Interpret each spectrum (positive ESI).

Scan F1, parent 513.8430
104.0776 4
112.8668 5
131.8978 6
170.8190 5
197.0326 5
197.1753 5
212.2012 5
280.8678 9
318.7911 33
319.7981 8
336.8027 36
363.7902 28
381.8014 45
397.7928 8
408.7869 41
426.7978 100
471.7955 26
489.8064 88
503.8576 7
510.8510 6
Likely inorganic or metal-containing ion. (p = 0.80). Retention 46.3 min.

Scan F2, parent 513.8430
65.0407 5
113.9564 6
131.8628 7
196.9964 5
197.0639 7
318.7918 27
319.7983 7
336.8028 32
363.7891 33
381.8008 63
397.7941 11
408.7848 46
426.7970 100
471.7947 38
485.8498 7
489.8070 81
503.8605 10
Likely inorganic or metal-containing ion. (p = 0.80). Retention 46.2 min.

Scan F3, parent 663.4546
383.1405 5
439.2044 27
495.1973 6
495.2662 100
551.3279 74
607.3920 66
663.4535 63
Likely Tris(2,4-di-tert-butylphenyl)phosphate, CC(C)(C)c1ccc(OP(=O)(Oc2ccc(C(C)(C)C)cc2C(C)(C)C)Oc2ccc(C(C)(C)C)cc2C(C)(C)C)c(C(C)(C)C)c1 (C42H63O4P, [M+H]+). Retention 46.1 min.

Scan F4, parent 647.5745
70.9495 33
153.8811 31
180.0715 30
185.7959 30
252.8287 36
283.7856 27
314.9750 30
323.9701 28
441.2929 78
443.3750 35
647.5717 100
Likely inorganic or metal-containing ion. (p = 0.65). Retention 46.5 min.

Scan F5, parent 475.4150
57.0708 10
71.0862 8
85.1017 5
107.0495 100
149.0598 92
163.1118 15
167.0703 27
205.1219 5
Likely octadecyl 3-(3-tert-butyl-4-hydroxyphenyl)propanoate, CCCCCCCCCCCCCCCCCCOC(=O)CCc1ccc(O)c(C(C)(C)C)c1 or a close isomer (C31H54O3, [M+H]+). Class: Fatty Acyls. (p = 0.71). Retention 46.6 min.
Structure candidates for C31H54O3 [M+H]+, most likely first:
octadecyl 3-(3-tert-butyl-4-hydroxyphenyl)propanoate, CCCCCCCCCCCCCCCCCCOC(=O)CCc1ccc(O)c(C(C)(C)C)c1 71%
tetradecyl 3-(3,5-ditert-butyl-4-hydroxyphenyl)propanoate, CCCCCCCCCCCCCCOC(=O)CCc1cc(C(C)(C)C)c(O)c(C(C)(C)C)c1 4%
other 25%
Peaks:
m/z 57.0708 C4H9+
m/z 71.0862 C5H11+
m/z 85.1017 C6H13+
m/z 107.0495 C7H7O+
m/z 149.0598 C9H9O2+
m/z 163.1118 C11H15O+
m/z 167.0703 C9H11O3+

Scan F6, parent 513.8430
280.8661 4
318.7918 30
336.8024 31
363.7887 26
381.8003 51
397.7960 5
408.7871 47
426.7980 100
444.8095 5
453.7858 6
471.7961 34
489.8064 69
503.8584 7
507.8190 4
Likely inorganic or metal-containing ion. (p = 0.80). Retention 46.6 min.

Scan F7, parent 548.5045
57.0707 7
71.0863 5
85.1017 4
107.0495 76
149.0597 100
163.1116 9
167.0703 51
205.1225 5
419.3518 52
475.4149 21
Likely Irganox 1076, CCCCCCCCCCCCCCCCCCOC(=O)CCc1cc(C(C)(C)C)c(O)c(C(C)(C)C)c1 or a close isomer (C35H62O3, [M+NH4]+). Class: Fatty Acyls. (p = 0.73). Retention 46.3 min.
Structure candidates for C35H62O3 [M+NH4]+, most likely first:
Irganox 1076, CCCCCCCCCCCCCCCCCCOC(=O)CCc1cc(C(C)(C)C)c(O)c(C(C)(C)C)c1 73%
octadecyl 3-(2,3-ditert-butyl-4-hydroxyphenyl)propanoate, CCCCCCCCCCCCCCCCCCOC(=O)CCc1ccc(O)c(C(C)(C)C)c1C(C)(C)C 5%
other 22%
Peaks:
m/z 57.0707 C4H9+
m/z 71.0863 C5H11+
m/z 85.1017 C6H13+
m/z 107.0495 C7H7O+
m/z 149.0597 C9H9O2+
m/z 163.1116 C11H15O+
m/z 167.0703 C9H11O3+
m/z 205.1225 C13H17O2+
m/z 475.4149 C31H55O3+ loss of C4H11N

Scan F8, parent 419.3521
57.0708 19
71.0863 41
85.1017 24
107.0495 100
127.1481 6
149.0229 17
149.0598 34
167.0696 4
C27H47O3+; most likely C27H46O3 as [M+H]+. No structure assigned. Class: Fatty Acyls. (p = 0.99). Retention 46.5 min.
Structure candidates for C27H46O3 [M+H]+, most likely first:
octadecyl 3-(4-hydroxyphenyl)propanoate, CCCCCCCCCCCCCCCCCCOC(=O)CCc1ccc(O)cc1 29%
other 71%
Peaks:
m/z 57.0708 C4H9+
m/z 71.0863 C5H11+
m/z 85.1017 C6H13+
m/z 107.0495 C7H7O+
m/z 127.1481 C9H19+
m/z 149.0598 C9H9O2+

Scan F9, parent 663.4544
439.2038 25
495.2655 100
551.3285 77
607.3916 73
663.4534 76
Likely Tris(2,4-di-tert-butylphenyl)phosphate, CC(C)(C)c1ccc(OP(=O)(Oc2ccc(C(C)(C)C)cc2C(C)(C)C)Oc2ccc(C(C)(C)C)cc2C(C)(C)C)c(C(C)(C)C)c1 (C42H63O4P, [M+H]+). Retention 46.4 min.

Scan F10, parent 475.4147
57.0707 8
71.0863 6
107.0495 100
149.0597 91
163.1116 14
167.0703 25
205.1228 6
Likely octadecyl 3-(3-tert-butyl-4-hydroxyphenyl)propanoate, CCCCCCCCCCCCCCCCCCOC(=O)CCc1ccc(O)c(C(C)(C)C)c1 or a close isomer (C31H54O3, [M+H]+). Class: Fatty Acyls. (p = 0.71). Retention 46.4 min.
Structure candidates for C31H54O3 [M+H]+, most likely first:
octadecyl 3-(3-tert-butyl-4-hydroxyphenyl)propanoate, CCCCCCCCCCCCCCCCCCOC(=O)CCc1ccc(O)c(C(C)(C)C)c1 71%
tetradecyl 3-(3,5-ditert-butyl-4-hydroxyphenyl)propanoate, CCCCCCCCCCCCCCOC(=O)CCc1cc(C(C)(C)C)c(O)c(C(C)(C)C)c1 4%
other 25%
Peaks:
m/z 57.0707 C4H9+
m/z 71.0863 C5H11+
m/z 107.0495 C7H7O+
m/z 149.0597 C9H9O2+
m/z 163.1116 C11H15O+
m/z 167.0703 C9H11O3+
m/z 205.1228 C13H17O2+

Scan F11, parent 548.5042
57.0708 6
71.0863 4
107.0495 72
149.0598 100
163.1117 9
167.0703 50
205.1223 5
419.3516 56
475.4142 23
Likely Irganox 1076, CCCCCCCCCCCCCCCCCCOC(=O)CCc1cc(C(C)(C)C)c(O)c(C(C)(C)C)c1 or a close isomer (C35H62O3, [M+NH4]+). Class: Fatty Acyls. (p = 0.73). Retention 46.5 min.
Structure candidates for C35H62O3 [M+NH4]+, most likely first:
Irganox 1076, CCCCCCCCCCCCCCCCCCOC(=O)CCc1cc(C(C)(C)C)c(O)c(C(C)(C)C)c1 73%
octadecyl 3-(2,3-ditert-butyl-4-hydroxyphenyl)propanoate, CCCCCCCCCCCCCCCCCCOC(=O)CCc1ccc(O)c(C(C)(C)C)c1C(C)(C)C 5%
other 22%
Peaks:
m/z 57.0708 C4H9+
m/z 71.0863 C5H11+
m/z 107.0495 C7H7O+
m/z 149.0598 C9H9O2+
m/z 163.1117 C11H15O+
m/z 167.0703 C9H11O3+
m/z 205.1223 C13H17O2+

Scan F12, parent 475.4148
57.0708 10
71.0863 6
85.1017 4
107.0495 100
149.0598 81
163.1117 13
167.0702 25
Likely octadecyl 3-(3-tert-butyl-4-hydroxyphenyl)propanoate, CCCCCCCCCCCCCCCCCCOC(=O)CCc1ccc(O)c(C(C)(C)C)c1 or a close isomer (C31H54O3, [M+H]+). Class: Fatty Acyls. (p = 0.71). Retention 46.3 min.
Structure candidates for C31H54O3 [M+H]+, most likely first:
octadecyl 3-(3-tert-butyl-4-hydroxyphenyl)propanoate, CCCCCCCCCCCCCCCCCCOC(=O)CCc1ccc(O)c(C(C)(C)C)c1 71%
tetradecyl 3-(3,5-ditert-butyl-4-hydroxyphenyl)propanoate, CCCCCCCCCCCCCCOC(=O)CCc1cc(C(C)(C)C)c(O)c(C(C)(C)C)c1 4%
other 25%
Peaks:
m/z 57.0708 C4H9+
m/z 71.0863 C5H11+
m/z 85.1017 C6H13+
m/z 107.0495 C7H7O+
m/z 149.0598 C9H9O2+
m/z 163.1117 C11H15O+
m/z 167.0702 C9H11O3+

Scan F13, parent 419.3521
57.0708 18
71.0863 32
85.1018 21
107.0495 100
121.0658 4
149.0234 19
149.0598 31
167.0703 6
C27H47O3+; most likely C27H46O3 as [M+H]+. No structure assigned. Class: Fatty Acyls. (p = 0.99). Retention 46.4 min.
Structure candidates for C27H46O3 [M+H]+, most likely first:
octadecyl 3-(4-hydroxyphenyl)propanoate, CCCCCCCCCCCCCCCCCCOC(=O)CCc1ccc(O)cc1 29%
other 71%
Peaks:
m/z 57.0708 C4H9+
m/z 71.0863 C5H11+
m/z 85.1018 C6H13+
m/z 107.0495 C7H7O+
m/z 121.0658 C8H9O+
m/z 149.0598 C9H9O2+
m/z 167.0703 C9H11O3+

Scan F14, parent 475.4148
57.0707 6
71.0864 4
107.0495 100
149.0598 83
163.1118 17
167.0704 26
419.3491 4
Likely octadecyl 3-(3-tert-butyl-4-hydroxyphenyl)propanoate, CCCCCCCCCCCCCCCCCCOC(=O)CCc1ccc(O)c(C(C)(C)C)c1 or a close isomer (C31H54O3, [M+H]+). Class: Fatty Acyls. (p = 0.71). Retention 46.2 min.
Structure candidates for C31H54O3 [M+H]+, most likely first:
octadecyl 3-(3-tert-butyl-4-hydroxyphenyl)propanoate, CCCCCCCCCCCCCCCCCCOC(=O)CCc1ccc(O)c(C(C)(C)C)c1 71%
tetradecyl 3-(3,5-ditert-butyl-4-hydroxyphenyl)propanoate, CCCCCCCCCCCCCCOC(=O)CCc1cc(C(C)(C)C)c(O)c(C(C)(C)C)c1 4%
other 25%
Peaks:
m/z 57.0707 C4H9+
m/z 71.0864 C5H11+
m/z 107.0495 C7H7O+
m/z 149.0598 C9H9O2+
m/z 163.1118 C11H15O+
m/z 167.0704 C9H11O3+

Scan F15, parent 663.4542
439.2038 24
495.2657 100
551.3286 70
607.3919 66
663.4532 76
Likely Tris(2,4-di-tert-butylphenyl)phosphate, CC(C)(C)c1ccc(OP(=O)(Oc2ccc(C(C)(C)C)cc2C(C)(C)C)Oc2ccc(C(C)(C)C)cc2C(C)(C)C)c(C(C)(C)C)c1 (C42H63O4P, [M+H]+). Retention 46.5 min.

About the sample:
Organism or sample type: Natronolimnobius baerhuensis
MS platform: Q Exactive
Strain: JCM 12253
Material: archaeal cells, intact polar lipids
Project: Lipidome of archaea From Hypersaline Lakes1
